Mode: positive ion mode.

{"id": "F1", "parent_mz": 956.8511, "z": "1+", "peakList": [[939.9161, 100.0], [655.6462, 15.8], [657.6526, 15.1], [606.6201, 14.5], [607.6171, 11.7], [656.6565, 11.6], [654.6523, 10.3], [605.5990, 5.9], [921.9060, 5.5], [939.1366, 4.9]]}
Best ion formula, uncertain: C61H112NO6+. The selected precursor is its M+2 isotope peak. Retention time: 71.2 min.

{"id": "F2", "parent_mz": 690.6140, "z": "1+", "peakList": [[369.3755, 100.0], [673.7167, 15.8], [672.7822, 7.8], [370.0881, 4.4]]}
Best ion formula, uncertain: C47H80NO2+. A better scan would help confirm this. Retention time: 71.2 min.

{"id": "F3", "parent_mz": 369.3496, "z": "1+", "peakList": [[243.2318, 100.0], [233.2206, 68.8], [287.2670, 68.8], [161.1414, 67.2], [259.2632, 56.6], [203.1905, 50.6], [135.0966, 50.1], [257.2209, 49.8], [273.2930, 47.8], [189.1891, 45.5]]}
The ion is C27H45+. A better scan would help confirm this. Much of the strong signal is not assigned to this ion. Retention time: 71.2 min.

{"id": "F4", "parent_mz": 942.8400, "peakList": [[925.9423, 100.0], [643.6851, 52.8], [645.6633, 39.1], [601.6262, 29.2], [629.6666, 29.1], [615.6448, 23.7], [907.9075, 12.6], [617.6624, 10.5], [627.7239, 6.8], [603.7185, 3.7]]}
Best ion formula, uncertain: C60H112NO6+. Retention time: 71.2 min.

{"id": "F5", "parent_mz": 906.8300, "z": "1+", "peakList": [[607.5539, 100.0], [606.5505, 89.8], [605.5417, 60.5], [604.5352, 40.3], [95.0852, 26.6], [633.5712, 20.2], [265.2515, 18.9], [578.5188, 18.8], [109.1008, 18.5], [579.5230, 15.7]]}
Fragments with one fitting formula: 109.1008 C8H13+, 95.0852 C7H11+. No formula scored well. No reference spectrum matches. Retention time: 71.2 min.

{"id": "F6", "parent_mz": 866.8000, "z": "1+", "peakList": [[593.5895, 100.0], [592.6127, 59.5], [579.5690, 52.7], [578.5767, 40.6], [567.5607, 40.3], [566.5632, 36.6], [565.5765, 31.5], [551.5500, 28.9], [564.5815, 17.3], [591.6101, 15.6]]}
Best ion formula, uncertain: C54H106NO6+. The selected precursor is its M+2 isotope peak. Retention time: 71.3 min.

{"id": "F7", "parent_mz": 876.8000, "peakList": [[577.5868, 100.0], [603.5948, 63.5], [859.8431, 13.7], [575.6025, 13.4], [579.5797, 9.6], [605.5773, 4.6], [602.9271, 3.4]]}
Best ion formula, uncertain: C55H106NO6+. Retention time: 71.3 min.

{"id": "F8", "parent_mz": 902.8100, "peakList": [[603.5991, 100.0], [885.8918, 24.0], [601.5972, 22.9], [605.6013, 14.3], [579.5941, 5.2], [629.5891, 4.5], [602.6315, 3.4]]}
Best ion formula, uncertain: C57H108NO6+. A better scan would help confirm this. Retention time: 71.4 min.

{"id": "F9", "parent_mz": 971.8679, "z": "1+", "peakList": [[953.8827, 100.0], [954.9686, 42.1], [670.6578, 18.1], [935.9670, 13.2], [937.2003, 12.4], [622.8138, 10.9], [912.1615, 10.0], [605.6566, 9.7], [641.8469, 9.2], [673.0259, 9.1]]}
Best ion formula, uncertain: C61H115N2O6+. This ion alone may not settle the call. Much of the strong signal is not assigned to this ion. Retention time: 71.5 min.

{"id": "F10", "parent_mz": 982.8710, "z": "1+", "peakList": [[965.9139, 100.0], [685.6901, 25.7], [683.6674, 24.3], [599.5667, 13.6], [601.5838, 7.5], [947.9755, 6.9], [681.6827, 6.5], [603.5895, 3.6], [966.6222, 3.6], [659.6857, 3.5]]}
The ion is C63H116NO6+. A better scan would help confirm this. Much of the strong signal is not assigned to this ion. Retention time: 71.7 min.

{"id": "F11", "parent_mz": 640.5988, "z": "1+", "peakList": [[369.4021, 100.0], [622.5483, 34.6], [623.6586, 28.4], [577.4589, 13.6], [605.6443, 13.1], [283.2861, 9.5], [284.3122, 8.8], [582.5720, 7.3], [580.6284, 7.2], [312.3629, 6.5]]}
Best ion formula, uncertain: C43H78NO2+. A better scan would help confirm this. Much of the strong signal is not assigned to this ion. Retention time: 71.8 min.

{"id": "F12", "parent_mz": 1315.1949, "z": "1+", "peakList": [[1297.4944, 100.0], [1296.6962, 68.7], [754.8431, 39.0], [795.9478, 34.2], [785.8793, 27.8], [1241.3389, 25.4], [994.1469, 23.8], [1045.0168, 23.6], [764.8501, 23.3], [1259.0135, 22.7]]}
Best ion formula, uncertain: C90H156NO4+. This ion alone may not settle the call. Retention time: 71.8 min.

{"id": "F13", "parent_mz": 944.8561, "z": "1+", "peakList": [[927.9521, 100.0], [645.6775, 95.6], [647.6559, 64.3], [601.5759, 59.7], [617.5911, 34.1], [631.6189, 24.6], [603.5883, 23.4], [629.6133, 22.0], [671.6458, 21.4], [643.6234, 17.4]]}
Best ion formula, uncertain: C60H114NO6+. Retention time: 71.9 min.

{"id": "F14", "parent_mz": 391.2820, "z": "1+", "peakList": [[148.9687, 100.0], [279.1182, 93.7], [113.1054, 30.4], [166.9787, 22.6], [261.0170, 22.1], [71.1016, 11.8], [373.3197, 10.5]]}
Best ion formula, uncertain: C24H39O4+. A better scan would help confirm this. Much of the strong signal is not assigned to this ion. Retention time: 72.1 min.

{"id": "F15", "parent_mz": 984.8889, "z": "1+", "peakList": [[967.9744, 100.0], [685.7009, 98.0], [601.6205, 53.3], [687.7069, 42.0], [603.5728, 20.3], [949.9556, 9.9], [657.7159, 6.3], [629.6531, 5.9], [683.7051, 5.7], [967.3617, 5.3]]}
Best ion formula, uncertain: C63H118NO6+. Retention time: 72.2 min.

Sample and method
Source: Mus musculus
Instrument: LTQ Orbitrap Velos
Method: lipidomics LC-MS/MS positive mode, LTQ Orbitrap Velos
Material: lung
Time: 2 days
Data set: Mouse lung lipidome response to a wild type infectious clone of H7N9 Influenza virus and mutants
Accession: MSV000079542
